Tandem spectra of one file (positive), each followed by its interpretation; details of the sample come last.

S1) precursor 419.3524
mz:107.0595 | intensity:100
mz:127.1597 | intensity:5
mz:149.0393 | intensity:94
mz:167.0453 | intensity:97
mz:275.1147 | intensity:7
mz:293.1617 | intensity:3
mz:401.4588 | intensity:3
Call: Likely formula C27H46O3 ([M+H]+, ion C27H47O3+). Some main peaks are unassigned, so the spectrum may be mixed. Elutes at 1396 s.

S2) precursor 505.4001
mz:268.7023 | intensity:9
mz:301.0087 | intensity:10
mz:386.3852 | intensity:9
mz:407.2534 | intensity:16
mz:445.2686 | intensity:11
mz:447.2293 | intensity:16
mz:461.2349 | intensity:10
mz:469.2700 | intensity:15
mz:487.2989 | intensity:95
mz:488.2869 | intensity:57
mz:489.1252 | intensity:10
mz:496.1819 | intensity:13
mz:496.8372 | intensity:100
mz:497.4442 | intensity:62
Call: Ion formula probably C30H53N2O4+. This scan alone may not settle the call. Some main peaks are unassigned, so the spectrum may be mixed. Elutes at 1402 s.

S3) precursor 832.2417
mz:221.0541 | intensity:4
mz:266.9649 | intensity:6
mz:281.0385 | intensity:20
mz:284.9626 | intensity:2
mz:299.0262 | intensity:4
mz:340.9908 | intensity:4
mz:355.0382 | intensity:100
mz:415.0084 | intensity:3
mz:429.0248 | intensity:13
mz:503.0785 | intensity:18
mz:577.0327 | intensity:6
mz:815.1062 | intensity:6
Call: Likely siloxane background ion. This scan alone may not settle the call. Confidence 0.93. Elutes at 1406 s.

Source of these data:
Instrument: LTQ Velos ETD
Study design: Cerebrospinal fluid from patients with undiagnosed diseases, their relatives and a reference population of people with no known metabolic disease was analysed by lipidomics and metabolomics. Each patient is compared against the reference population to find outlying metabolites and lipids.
Method: LC-MS/MS lipidomics, positive mode
Run type: pooled QC
Data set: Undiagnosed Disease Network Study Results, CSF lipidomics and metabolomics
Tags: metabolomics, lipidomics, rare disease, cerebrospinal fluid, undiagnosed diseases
